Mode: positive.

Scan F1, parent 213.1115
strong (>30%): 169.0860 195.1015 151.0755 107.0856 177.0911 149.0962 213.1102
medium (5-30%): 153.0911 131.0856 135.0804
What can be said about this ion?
Ion formula C11H17O4+; adduct and structure open. A better scan would help confirm this. RT = 81 s.
Annotated peaks: 213.1102 C11H17O4+ precursor; 195.1015 C11H15O3+ loss of H2O; 177.0911 C11H13O2+ loss of 2 H2O; 169.0860 C9H13O3+ loss of C2H4O; 153.0911 C9H13O2+ loss of C2H4O2; 151.0755 C9H11O2+ loss of C2H6O2; 149.0962 C10H13O+ loss of CH2O2 + H2O; 135.0804 C9H11O+ loss of C2H6O3; 131.0856 C10H11+ loss of CH6O4; 107.0856 C8H11+ loss of C3H6O4

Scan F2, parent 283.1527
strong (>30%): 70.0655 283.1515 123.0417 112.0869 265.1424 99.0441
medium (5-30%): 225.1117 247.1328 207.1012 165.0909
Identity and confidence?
Losses from the precursor: H2O to 265.1424, 2 H2O to 247.1328. By mass alone: 70.0655 C4H8N+. RT = 125 s

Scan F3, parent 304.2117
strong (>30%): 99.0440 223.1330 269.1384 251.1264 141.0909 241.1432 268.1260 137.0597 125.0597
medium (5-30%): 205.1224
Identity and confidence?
Tentative composition C15H30NO5+. This ion alone may not settle the call. RT = 118 s.
Annotated peaks: 241.1432 C13H21O4+ loss of C2H9NO; 223.1330 C13H19O3+ loss of C2H11NO2; 205.1224 C13H17O2+ loss of C2H13NO3; 141.0909 C8H13O2+ loss of C7H17NO3; 137.0597 C8H9O2+ loss of C7H21NO3; 125.0597 C7H9O2+ loss of C8H21NO3; 99.0440 C5H7O2+

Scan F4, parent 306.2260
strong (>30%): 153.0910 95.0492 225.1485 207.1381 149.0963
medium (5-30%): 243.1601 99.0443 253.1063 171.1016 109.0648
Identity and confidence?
Tentative composition C15H32NO5+. RT = 85 s.
Annotated peaks: 243.1601 C13H23O4+ loss of C2H9NO; 225.1485 C13H21O3+ loss of C2H11NO2; 207.1381 C13H19O2+ loss of C2H13NO3; 153.0910 C9H13O2+ loss of C6H19NO3; 149.0963 C10H13O+ loss of C5H19NO4; 109.0648 C7H9O+ loss of C8H23NO4; 99.0443 C5H7O2+; 95.0492 C6H7O+

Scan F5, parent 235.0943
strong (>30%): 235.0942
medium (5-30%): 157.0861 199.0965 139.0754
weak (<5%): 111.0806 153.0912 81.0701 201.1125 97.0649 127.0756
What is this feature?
C11H16NaO4+; most likely C11H16O4 as [M+Na]+. No structure assigned. RT = 97 s.
Annotated peaks: 235.0942 C11H16NaO4+ precursor; 199.0965 C10H15O4+ loss of CHNa; 157.0861 C8H13O3+ loss of C3H3NaO; 153.0912 C9H13O2+ loss of C2H3NaO2; 139.0754 C8H11O2+ loss of C3H5NaO2; 127.0756 C7H11O2+ loss of C4H5NaO2; 111.0806 C7H11O+ loss of C4H5NaO3; 97.0649 C6H9O+ loss of C5H7NaO3; 81.0701 C6H9+ loss of C5H7NaO4

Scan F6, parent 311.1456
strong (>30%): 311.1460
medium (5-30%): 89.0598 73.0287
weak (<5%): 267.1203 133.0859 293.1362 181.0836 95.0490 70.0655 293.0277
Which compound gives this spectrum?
Losses from the precursor: H2O to 293.1362. Ranked ion formulas (unconfirmed): C11H23N2O8+, score 0.53. Top candidate: [M+H]+ of C11H22N2O8. Assuming C11H23N2O8+: main product ions: 293.1362 C11H21N2O7+, 267.1203 C9H19N2O7+, 133.0859 C6H13O3+, 95.0490 C6H7O+, 89.0598 C4H9O2+, 73.0287 C3H5O2+, 70.0655 C4H8N+. RT = 82 s

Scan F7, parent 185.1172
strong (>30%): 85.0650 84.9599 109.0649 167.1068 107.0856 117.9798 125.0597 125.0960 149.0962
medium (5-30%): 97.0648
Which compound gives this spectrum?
C10H17O3+; most likely C10H16O3 as [M+H]+. No structure assigned. RT = 81 s.
Annotated peaks: 167.1068 C10H15O2+ loss of H2O; 149.0962 C10H13O+ loss of 2 H2O; 125.0597 C7H9O2+ loss of C3H8O; 109.0649 C7H9O+ loss of C3H8O2; 107.0856 C8H11+ loss of C2H6O3; 97.0648 C6H9O+ loss of C4H8O2; 85.0650 C5H9O+ loss of C5H8O2

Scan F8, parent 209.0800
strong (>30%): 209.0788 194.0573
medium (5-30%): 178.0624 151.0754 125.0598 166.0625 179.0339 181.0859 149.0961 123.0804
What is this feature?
Losses from the precursor: CO to 181.0859. Ranked ion formulas (unconfirmed): C11H13O4+, score 0.70. Assuming C11H13O4+: assigned ions: 181.0859 C10H13O3+, 179.0339 C9H7O4+, 151.0754 C9H11O2+, 125.0598 C7H9O2+. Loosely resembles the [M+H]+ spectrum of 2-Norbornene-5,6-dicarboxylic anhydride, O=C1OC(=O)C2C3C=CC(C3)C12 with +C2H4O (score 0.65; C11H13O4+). RT = 103 s

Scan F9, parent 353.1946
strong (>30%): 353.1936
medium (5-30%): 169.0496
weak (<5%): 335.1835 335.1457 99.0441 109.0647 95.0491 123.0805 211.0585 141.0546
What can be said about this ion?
Tentative composition C17H30NaO6+. A better scan would help confirm this. RT = 123 s.
Annotated peaks: 353.1936 C17H30NaO6+ precursor; 335.1835 C17H28NaO5+ loss of H2O; 211.0585 C8H12NaO5+ loss of C9H18O; 169.0496 C8H9O4+ loss of C9H21NaO2; 141.0546 C7H9O3+; 109.0647 C7H9O+; 99.0441 C5H7O2+; 95.0491 C6H7O+

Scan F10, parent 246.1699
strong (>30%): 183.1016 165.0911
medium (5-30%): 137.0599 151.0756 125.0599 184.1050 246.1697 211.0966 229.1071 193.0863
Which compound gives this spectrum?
Tentative composition C12H24NO4+. RT = 89 s.
Annotated peaks: 246.1697 C12H24NO4+ precursor; 183.1016 C10H15O3+ loss of C2H9NO; 165.0911 C10H13O2+ loss of C2H11NO2; 151.0756 C9H11O2+ loss of C3H13NO2; 125.0599 C7H9O2+ loss of C5H15NO2

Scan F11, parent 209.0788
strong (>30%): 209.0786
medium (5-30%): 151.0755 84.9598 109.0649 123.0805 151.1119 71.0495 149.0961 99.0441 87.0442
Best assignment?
C9H14NaO4+; most likely C9H14O4 as [M+Na]+. No structure assigned. This ion alone may not settle the call. RT = 76 s.
Annotated peaks: 209.0786 C9H14NaO4+ precursor; 151.0755 C9H11O2+ loss of H3NaO2; 109.0649 C7H9O+ loss of C2H5NaO3; 99.0441 C5H7O2+ loss of C4H7NaO2; 87.0442 C4H7O2+ loss of C5H7NaO2; 71.0495 C4H7O+ loss of C5H7NaO3

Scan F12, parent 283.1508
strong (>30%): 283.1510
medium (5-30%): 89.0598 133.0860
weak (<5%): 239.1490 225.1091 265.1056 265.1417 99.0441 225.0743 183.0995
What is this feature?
Tentative composition C13H24NaO5+. A better scan would help confirm this. RT = 81 s.
Annotated peaks: 283.1510 C13H24NaO5+ precursor; 265.1417 C13H22NaO4+ loss of H2O; 225.1091 C10H18NaO4+ loss of C3H6O; 225.0743 C9H14NaO5+ loss of C4H10; 183.0995 C8H16NaO3+ loss of C5H8O2; 133.0860 C6H13O3+ loss of C7H11NaO2; 99.0441 C5H7O2+ loss of C8H17NaO3; 89.0598 C4H9O2+ loss of C9H15NaO3

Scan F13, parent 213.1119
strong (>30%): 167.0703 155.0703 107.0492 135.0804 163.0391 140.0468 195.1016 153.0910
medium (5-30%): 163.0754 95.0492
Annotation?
Ion formula C11H17O4+; adduct and structure open. A better scan would help confirm this. RT = 99 s.
Annotated peaks: 195.1016 C11H15O3+ loss of H2O; 167.0703 C9H11O3+ loss of C2H6O; 163.0754 C10H11O2+ loss of CH6O2; 155.0703 C8H11O3+ loss of C3H6O; 153.0910 C9H13O2+ loss of C2H4O2; 140.0468 C7H8O3+•; 135.0804 C9H11O+ loss of C2H6O3; 107.0492 C7H7O+ loss of C4H10O3; 95.0492 C6H7O+ loss of C5H10O3

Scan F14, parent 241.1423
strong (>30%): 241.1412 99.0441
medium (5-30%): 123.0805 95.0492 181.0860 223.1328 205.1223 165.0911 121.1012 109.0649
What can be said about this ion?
Losses from the precursor: H2O to 223.1328, 2 H2O to 205.1223. Ranked ion formulas (unconfirmed): C13H21O4+, score 0.85. Assuming C13H21O4+: main product ions: 223.1328 C13H19O3+, 205.1223 C13H17O2+, 181.0860 C10H13O3+, 165.0911 C10H13O2+, 109.0649 C7H9O+, 99.0441 C5H7O2+, 95.0492 C6H7O+. RT = 105 s

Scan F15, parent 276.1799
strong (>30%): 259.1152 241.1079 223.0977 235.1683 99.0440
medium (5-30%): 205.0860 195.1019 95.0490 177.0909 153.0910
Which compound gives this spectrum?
Tentative composition C13H26NO5+. This ion alone may not settle the call. Much of the strong signal is not assigned to this ion. RT = 79 s

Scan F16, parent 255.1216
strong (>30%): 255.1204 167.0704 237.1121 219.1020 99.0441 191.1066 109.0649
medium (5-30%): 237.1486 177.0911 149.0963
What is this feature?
Losses from the precursor: H2O to 237.1121, CH2O2 + H2O to 191.1066, C6H10O4 to 109.0649. Ranked ion formulas (unconfirmed): C13H19O5+, score 0.89. Top candidate: [M+H]+ of C13H18O5. Assuming C13H19O5+: assigned ions: 237.1121 C13H17O4+, 219.1020 C13H15O3+, 191.1066 C12H15O2+, 177.0911 C11H13O2+, 167.0704 C9H11O3+, 149.0963 C10H13O+, 109.0649 C7H9O+, 99.0441 C5H7O2+. RT = 109 s

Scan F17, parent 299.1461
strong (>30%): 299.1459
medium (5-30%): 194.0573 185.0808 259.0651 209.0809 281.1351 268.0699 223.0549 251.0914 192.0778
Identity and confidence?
Tentative composition C13H24NaO6+. A better scan would help confirm this. RT = 103 s

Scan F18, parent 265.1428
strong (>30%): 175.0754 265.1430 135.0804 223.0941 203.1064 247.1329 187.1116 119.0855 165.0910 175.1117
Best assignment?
C15H21O4+; most likely C15H20O4 as [M+H]+. No structure assigned. RT = 92 s.
Annotated peaks: 265.1430 C15H21O4+ precursor; 247.1329 C15H19O3+ loss of H2O; 203.1064 C13H15O2+ loss of C2H6O2; 187.1116 C13H15O+ loss of C2H6O3; 175.1117 C12H15O+ loss of C3H6O3; 175.0754 C11H11O2+ loss of C4H10O2; 165.0910 C10H13O2+ loss of C5H8O2; 135.0804 C9H11O+ loss of C6H10O3; 119.0855 C9H11+ loss of C6H10O4

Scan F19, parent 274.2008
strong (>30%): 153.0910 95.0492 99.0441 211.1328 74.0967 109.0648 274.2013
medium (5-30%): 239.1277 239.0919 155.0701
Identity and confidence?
Tentative composition C14H28NO4+. RT = 100 s.
Annotated peaks: 274.2013 C14H28NO4+ precursor; 211.1328 C12H19O3+ loss of C2H9NO; 109.0648 C7H9O+ loss of C7H19NO3; 99.0441 C5H7O2+ loss of C9H21NO2; 95.0492 C6H7O+ loss of C8H21NO3

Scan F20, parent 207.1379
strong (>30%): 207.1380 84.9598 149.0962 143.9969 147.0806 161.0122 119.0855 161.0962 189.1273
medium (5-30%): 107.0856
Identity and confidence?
Ion formula C13H19O2+; adduct and structure open. RT = 99 s.
Annotated peaks: 207.1380 C13H19O2+ precursor; 189.1273 C13H17O+ loss of H2O; 161.0962 C11H13O+ loss of C2H6O; 149.0962 C10H13O+ loss of C3H6O; 147.0806 C10H11O+ loss of C3H8O; 119.0855 C9H11+ loss of C4H8O2; 107.0856 C8H11+ loss of C5H8O2

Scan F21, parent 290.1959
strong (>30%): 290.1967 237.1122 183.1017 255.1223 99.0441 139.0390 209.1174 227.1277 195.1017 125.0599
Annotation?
Tentative composition C14H28NO5+. This ion alone may not settle the call. RT = 108 s.
Annotated peaks: 290.1967 C14H28NO5+ precursor; 227.1277 C12H19O4+ loss of C2H9NO; 209.1174 C12H17O3+ loss of C2H11NO2; 195.1017 C11H15O3+ loss of C3H13NO2; 139.0390 C7H7O3+ loss of C7H21NO2; 125.0599 C7H9O2+ loss of C7H19NO3; 99.0441 C5H7O2+ loss of C9H21NO3

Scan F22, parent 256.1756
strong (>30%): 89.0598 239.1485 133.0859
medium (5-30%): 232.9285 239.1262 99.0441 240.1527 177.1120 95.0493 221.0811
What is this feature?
Tentatively pentaethylene glycol, OCCOCCOCCOCCOCCO (C10H22O6, [M+NH4]+). Likely class: Organooxygen compounds. RT = 73 s.
Chance of each structure for C10H22O6 [M+NH4]+: pentaethylene glycol, OCCOCCOCCOCCOCCO 62%; other 38%
Annotated peaks: 239.1485 C10H23O6+ loss of NH3; 177.1120 C8H17O4+ loss of C2H9NO2; 133.0859 C6H13O3+ loss of C4H13NO3; 99.0441 C5H7O2+ loss of C5H19NO4; 95.0493 C6H7O+ loss of C4H19NO5; 89.0598 C4H9O2+ loss of C6H17NO4

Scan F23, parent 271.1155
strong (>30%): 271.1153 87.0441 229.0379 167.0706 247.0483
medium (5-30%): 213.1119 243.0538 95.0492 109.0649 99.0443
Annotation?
Ion formula C11H20NaO6+; adduct and structure open. This ion alone may not settle the call. RT = 80 s

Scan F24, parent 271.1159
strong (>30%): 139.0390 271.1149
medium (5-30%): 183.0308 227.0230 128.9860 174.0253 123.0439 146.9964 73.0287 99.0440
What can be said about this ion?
Tentative composition C13H19O6+. A better scan would help confirm this. RT = 91 s.
Chance of each structure for C13H18O6 [M+H]+: COC(=O)C1=COC(C)C(C=O)C1CC1OCCO1 19%; other 81%
Annotated peaks: 271.1149 C13H19O6+ precursor; 139.0390 C7H7O3+ loss of C6H12O3; 123.0439 C7H7O2+ loss of C6H12O4; 99.0440 C5H7O2+ loss of C8H12O4; 73.0287 C3H5O2+ loss of C10H14O4

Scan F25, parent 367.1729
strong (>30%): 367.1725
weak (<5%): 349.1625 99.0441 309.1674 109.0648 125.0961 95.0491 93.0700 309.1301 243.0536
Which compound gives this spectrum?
Tentative composition C17H28NaO7+. A better scan would help confirm this. RT = 113 s.
Annotated peaks: 367.1725 C17H28NaO7+ precursor; 349.1625 C17H26NaO6+ loss of H2O; 309.1674 C15H26NaO5+ loss of C2H2O2; 309.1301 C14H22NaO6+ loss of C3H6O; 109.0648 C7H9O+; 99.0441 C5H7O2+; 95.0491 C6H7O+; 93.0700 C7H9+

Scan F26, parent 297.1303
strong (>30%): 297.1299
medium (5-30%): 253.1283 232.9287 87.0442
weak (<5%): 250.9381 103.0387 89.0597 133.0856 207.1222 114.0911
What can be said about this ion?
Tentative composition C13H22NaO6+. This ion alone may not settle the call. RT = 70 s

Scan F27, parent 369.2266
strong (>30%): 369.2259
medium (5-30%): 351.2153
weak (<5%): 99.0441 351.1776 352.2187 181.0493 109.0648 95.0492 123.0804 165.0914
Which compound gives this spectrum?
Tentative composition C20H33O6+. May be an in-source fragment. RT = 126 s.
Annotated peaks: 369.2259 C20H33O6+ precursor; 351.2153 C20H31O5+ loss of H2O; 181.0493 C9H9O4+ loss of C11H24O2; 165.0914 C10H13O2+; 109.0648 C7H9O+; 99.0441 C5H7O2+; 95.0492 C6H7O+

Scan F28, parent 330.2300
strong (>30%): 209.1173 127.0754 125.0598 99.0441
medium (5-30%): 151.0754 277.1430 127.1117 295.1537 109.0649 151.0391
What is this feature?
Unassigned. RT = 128 s

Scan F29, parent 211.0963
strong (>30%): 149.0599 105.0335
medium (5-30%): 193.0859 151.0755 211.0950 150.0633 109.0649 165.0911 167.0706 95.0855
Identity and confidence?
[M+H]+ of C11H14O4, probably 2-(2-Hydroxyethoxy)ethyl benzoate, O=C(OCCOCCO)c1ccccc1. RT = 88 s.
Chance of each structure for C11H14O4 [M+H]+: 2-(2-Hydroxyethoxy)ethyl benzoate, O=C(OCCOCCO)c1ccccc1 70%; other 30%
Annotated peaks: 211.0950 C11H15O4+ precursor; 193.0859 C11H13O3+ loss of H2O; 167.0706 C9H11O3+ loss of C2H4O; 165.0911 C10H13O2+ loss of CH2O2; 151.0755 C9H11O2+ loss of C2H4O2; 149.0599 C9H9O2+ loss of C2H6O2; 109.0649 C7H9O+ loss of C4H6O3; 105.0335 C7H5O+ benzoyl; 95.0855 C7H11+ loss of C4H4O4

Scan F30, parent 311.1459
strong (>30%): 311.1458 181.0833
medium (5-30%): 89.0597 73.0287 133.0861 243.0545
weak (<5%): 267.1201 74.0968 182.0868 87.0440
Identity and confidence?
Tentative composition C14H24NaO6+. A better scan would help confirm this. RT = 72 s.
Annotated peaks: 311.1458 C14H24NaO6+ precursor; 267.1201 C12H20NaO5+ loss of C2H4O; 181.0833 C8H14NaO3+ loss of C6H10O3; 133.0861 C6H13O3+ loss of C8H11NaO3; 89.0597 C4H9O2+; 87.0440 C4H7O2+; 73.0287 C3H5O2+

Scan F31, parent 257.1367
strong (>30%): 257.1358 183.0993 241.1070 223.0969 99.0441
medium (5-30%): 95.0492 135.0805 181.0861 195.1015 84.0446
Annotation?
By mass alone: 84.0446 C4H6NO+. RT = 94 s

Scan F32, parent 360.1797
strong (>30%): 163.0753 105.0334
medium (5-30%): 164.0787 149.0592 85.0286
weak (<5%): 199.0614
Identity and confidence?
Tentatively Di(propylene glycol) dibenzoate, CC(COCC(C)OC(=O)c1ccccc1)OC(=O)c1ccccc1 (C20H22O5, [M+NH4]+). Likely class: Benzene and substituted derivatives. RT = 79 s.
Chance of each structure for C20H22O5 [M+NH4]+: Di(propylene glycol) dibenzoate, CC(COCC(C)OC(=O)c1ccccc1)OC(=O)c1ccccc1 62%; 2-(2-benzoyloxypropoxy)propyl benzoate, CC(COC(=O)c1ccccc1)OCC(C)OC(=O)c1ccccc1 14%; 2-(1-benzoyloxypropan-2-yloxy)propyl benzoate, CC(COC(=O)c1ccccc1)OC(C)COC(=O)c1ccccc1 6%; 3-(3-benzoyloxypropoxy)propyl benzoate, O=C(OCCCOCCCOC(=O)c1ccccc1)c1ccccc1 4%; other 14%
Annotated peaks: 199.0614 C9H11O5+ loss of C11H15N; 163.0753 C10H11O2+ loss of C10H15NO3; 149.0592 C9H9O2+; 105.0334 C7H5O+; 85.0286 C4H5O2+

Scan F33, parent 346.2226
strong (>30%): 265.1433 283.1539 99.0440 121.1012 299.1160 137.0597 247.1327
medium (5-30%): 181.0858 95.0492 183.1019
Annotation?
Tentative composition C17H32NO6+. RT = 110 s.
Annotated peaks: 283.1539 C15H23O5+ loss of C2H9NO; 265.1433 C15H21O4+ loss of C2H11NO2; 247.1327 C15H19O3+ loss of C2H13NO3; 183.1019 C10H15O3+ loss of C7H17NO3; 181.0858 C10H13O3+ loss of C7H19NO3; 137.0597 C8H9O2+; 99.0440 C5H7O2+; 95.0492 C6H7O+

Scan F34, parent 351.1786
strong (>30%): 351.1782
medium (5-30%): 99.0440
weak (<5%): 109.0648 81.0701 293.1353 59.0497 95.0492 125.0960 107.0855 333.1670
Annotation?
Tentative composition C17H28NaO6+. RT = 123 s.
Annotated peaks: 351.1782 C17H28NaO6+ precursor; 333.1670 C17H26NaO5+ loss of H2O; 293.1353 C14H22NaO5+ loss of C3H6O; 109.0648 C7H9O+; 107.0855 C8H11+; 99.0440 C5H7O2+; 95.0492 C6H7O+; 81.0701 C6H9+; 59.0497 C3H7O+

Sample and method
Sample origin: Homo sapiens
Acquired on: Q Exactive
Sample: extract: ethanol-water (9:1); material: oral cavity swab; method: C18 reverse phase, positive ESI, Q Exactive; time: day 7
